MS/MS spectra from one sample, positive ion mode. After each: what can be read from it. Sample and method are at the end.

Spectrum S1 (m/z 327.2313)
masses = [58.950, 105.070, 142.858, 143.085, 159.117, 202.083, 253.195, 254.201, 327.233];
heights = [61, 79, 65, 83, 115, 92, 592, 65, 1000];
ann = ["", "C8H9+", "", "C11H11+ (loss of C11H20O2)", "C12H15+ (loss of C10H16O2)", "", "C19H25+ (loss of C3H6O2)", "", "C22H31O2+ (precursor)"]
Call: Ion formula C22H31O2+; adduct and structure open. Eluted at 4.1 min.
Possible structures (probability): Testosterone propionate, CCC(=O)OC1CCC2C3CCC4=CC(=O)CCC4(C)C3CCC12C as [M+H-H2O]+ (0.30); CCC=CC1(C=CCC(C)C(=O)O)C=CCC=CCC=CCC=C1 as [M+H]+ (0.11); CCOC(=O)C1=C(C2C=CC=C2)C2(CC)C(CC)=C(CC)C12CC as [M+H]+ (0.08); ethyl 2-methyl-6-(4-phenylcyclohexyl)hepta-2,6-dienoate, C=C(CCC=C(C)C(=O)OCC)C1CCC(c2ccccc2)CC1 as [M+H]+ (0.04); other (0.47)

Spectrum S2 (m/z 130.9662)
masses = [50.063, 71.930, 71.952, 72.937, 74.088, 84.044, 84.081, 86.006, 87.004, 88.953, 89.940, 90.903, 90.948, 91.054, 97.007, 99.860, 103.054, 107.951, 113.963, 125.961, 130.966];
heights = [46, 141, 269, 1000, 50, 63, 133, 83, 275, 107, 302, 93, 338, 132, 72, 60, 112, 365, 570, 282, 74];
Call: Likely inorganic or metal-containing ion. Eluted at 3.7 min.

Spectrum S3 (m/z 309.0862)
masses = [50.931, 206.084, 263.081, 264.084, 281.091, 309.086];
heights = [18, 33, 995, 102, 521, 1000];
ann = ["", "", "C16H11N2O2+ (loss of CH2O2)", "", "C16H13N2O3+ (loss of CO)", "C17H13N2O4+ (precursor)"]
Call: Likely Flazin, O=C(O)c1cc2c([nH]c3ccccc32)c(-c2ccc(CO)o2)n1 (C17H12N2O4, [M+H]+). Eluted at 3.8 min.
Possible structures for C17H12N2O4 [M+H]+ (probability): Flazin, O=C(O)c1cc2c([nH]c3ccccc32)c(-c2ccc(CO)o2)n1 (0.75); other (0.25)

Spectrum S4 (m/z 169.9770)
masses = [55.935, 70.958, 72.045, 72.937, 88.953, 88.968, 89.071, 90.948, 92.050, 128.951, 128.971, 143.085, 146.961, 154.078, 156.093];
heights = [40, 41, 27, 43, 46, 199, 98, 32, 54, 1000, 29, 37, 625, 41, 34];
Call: Likely inorganic or metal-containing ion. Eluted at 4.1 min.

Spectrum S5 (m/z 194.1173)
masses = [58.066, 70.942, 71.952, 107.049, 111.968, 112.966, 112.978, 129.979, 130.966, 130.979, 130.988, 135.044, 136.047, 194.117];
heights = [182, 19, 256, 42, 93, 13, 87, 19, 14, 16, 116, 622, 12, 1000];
ann = ["C3H8N+ (loss of C8H8O2)", "", "", "C7H7O+ (loss of C4H9NO)", "", "", "", "", "", "", "", "C8H7O2+ (loss of C3H9N)", "", "C11H16NO2+ (precursor)"]
Call: C11H16NO2+; most likely C11H16NO2 as [M]+. No structure assigned. Eluted at 4.0 min.
Possible structures for C11H16NO2 [M]+ (probability): (4-carboxyphenyl)methyl-trimethylazanium, C[N+](C)(C)Cc1ccc(C(=O)O)cc1 (0.48); (3-carboxyphenyl)methyl-trimethylazanium, C[N+](C)(C)Cc1cccc(C(=O)O)c1 (0.03); other (0.49)

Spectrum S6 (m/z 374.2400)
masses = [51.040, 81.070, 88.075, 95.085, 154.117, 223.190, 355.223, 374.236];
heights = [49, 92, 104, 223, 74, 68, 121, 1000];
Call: By mass alone: 95.085 C7H11+, 88.075 C4H10NO+, 81.070 C6H9+. Eluted at 4.0 min.

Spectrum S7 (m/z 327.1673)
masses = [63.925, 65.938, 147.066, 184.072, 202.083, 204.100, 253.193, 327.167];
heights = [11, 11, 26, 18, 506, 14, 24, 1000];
ann = ["", "", "", "", "C10H13NNaO2+ (loss of C7H11NO)", "", "", "C17H24N2NaO3+ (precursor)"]
Call: C17H24N2NaO3+; most likely C17H24N2O3 as [M+Na]+. No structure assigned. This scan alone may not settle the call. Eluted at 3.9 min.

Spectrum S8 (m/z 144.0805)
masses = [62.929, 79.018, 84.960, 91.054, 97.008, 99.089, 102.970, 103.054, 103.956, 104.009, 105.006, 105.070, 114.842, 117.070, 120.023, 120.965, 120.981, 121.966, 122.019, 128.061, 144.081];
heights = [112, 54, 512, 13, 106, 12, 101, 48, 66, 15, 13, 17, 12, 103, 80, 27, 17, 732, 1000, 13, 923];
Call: Best ion formula, uncertain: C10H10N+. This spectrum alone may not be enough to confirm it. Some main peaks are unassigned, so the spectrum may be mixed. Eluted at 4.2 min.

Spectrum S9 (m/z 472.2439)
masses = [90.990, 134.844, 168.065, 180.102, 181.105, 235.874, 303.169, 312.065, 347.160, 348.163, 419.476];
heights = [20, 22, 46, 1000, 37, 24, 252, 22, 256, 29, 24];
ann = ["", "", "C8H10NO3+", "C10H14NO2+", "", "", "C17H23N2O3+ (loss of C8H11NO3)", "", "C18H23N2O5+ (loss of C7H11NO)", "", ""]
Call: Best ion formula, uncertain: C25H34N3O6+. This ion alone may not settle the call. Eluted at 3.8 min.

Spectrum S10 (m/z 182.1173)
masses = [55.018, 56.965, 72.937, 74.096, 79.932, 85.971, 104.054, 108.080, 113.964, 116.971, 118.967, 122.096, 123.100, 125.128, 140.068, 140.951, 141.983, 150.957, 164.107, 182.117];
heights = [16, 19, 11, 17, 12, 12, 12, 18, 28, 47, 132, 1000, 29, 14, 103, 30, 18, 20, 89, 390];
ann = ["", "", "", "", "", "", "", "", "", "", "", "C8H12N+ (loss of C2H4O2)", "", "", "", "", "", "", "C10H14NO+ (loss of H2O)", "C10H16NO2+ (precursor)"]
Call: C10H16NO2+; most likely C10H15NO2 as [M+H]+. No structure assigned. This scan alone may not settle the call. Eluted at 4.1 min.

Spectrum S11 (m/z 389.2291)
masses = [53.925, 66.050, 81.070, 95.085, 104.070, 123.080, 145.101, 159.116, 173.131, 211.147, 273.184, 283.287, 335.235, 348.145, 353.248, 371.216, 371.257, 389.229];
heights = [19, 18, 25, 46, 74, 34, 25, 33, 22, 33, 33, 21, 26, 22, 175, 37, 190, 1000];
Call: Best ion formula, uncertain: C21H34NaO5+. This scan alone may not settle the call. Eluted at 3.7 min.

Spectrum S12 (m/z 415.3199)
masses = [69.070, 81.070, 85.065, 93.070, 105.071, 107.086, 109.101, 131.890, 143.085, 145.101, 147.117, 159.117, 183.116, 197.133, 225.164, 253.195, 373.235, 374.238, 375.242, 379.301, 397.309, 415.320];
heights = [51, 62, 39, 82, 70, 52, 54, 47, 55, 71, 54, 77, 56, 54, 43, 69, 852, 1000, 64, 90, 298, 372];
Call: Ion formula C27H43O3+; adduct and structure open. Some main peaks are unassigned, so the spectrum may be mixed. Eluted at 4.1 min.

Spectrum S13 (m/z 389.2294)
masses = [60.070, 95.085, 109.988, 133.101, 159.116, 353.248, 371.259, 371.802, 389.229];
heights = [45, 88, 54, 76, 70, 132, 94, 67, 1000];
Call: Best ion formula, uncertain: C21H34NaO5+. This scan alone may not settle the call. Eluted at 4.0 min.

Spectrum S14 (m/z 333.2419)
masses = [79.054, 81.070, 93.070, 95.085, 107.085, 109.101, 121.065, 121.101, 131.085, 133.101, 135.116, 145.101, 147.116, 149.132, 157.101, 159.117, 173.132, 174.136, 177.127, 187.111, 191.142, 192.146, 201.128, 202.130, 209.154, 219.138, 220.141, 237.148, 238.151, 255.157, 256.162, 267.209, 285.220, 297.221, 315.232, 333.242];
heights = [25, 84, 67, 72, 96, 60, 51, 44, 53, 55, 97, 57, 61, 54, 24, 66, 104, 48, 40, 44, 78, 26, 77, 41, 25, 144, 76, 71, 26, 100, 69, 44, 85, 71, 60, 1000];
ann = ["C6H7+", "C6H9+", "C7H9+", "C7H11+", "C8H11+", "C8H13+", "C8H9O+", "C9H13+", "C10H11+", "C10H13+", "C10H15+ (loss of C11H18O3)", "C11H13+ (loss of C10H20O3)", "C11H15+ (loss of C10H18O3)", "C11H17+ (loss of C10H16O3)", "C12H13+ (loss of C9H20O3)", "C12H15+ (loss of C9H18O3)", "C13H17+ (loss of C8H16O3)", "", "C12H17O+ (loss of C9H16O2)", "C13H15O+ (loss of C8H18O2)", "C13H19O+ (loss of C8H14O2)", "", "C14H17O+ (loss of C7H16O2)", "", "C13H21O2+ (loss of C8H12O)", "C14H19O2+ (loss of C7H14O)", "", "C14H21O3+ (loss of C7H12)", "", "", "", "", "C20H29O+ (loss of CH4O2)", "C21H29O+ (loss of 2 H2O)", "C21H31O2+ (loss of H2O)", "C21H33O3+ (precursor)"]
Call: C21H33O3+; most likely C21H32O3 as [M+H]+. No structure assigned. Likely class: Steroids and steroid derivatives. Eluted at 3.8 min.
Possible structures for C21H32O3 [M+H]+ (probability): CC1=C2CCC3C(CCC4(C)C3CCC4(C)O)C2(CO)CCC1=O (0.08); 5beta-dihydrodeoxycorticosterone, CC12CCC(=O)CC1CCC1C2CCC2(C)C(C(=O)CO)CCC12 (0.06); Alfaxalone, CC(=O)C1CCC2C3CCC4CC(O)CCC4(C)C3C(=O)CC12C (0.03); other (0.83)

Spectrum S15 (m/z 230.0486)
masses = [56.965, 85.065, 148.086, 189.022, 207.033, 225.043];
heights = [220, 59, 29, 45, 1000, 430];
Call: Likely siloxane background ion. Eluted at 3.7 min.

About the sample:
Organism: Rattus norvegicus
Instrument: Q Exactive
Setting: site MI
Method: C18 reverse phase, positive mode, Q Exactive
Material: cecum
Extract: 50% MeOH
Dataset: CMI - SEED - Cecum Metabolomics
Keywords: rat, cecum, SEED, CMI
MassIVE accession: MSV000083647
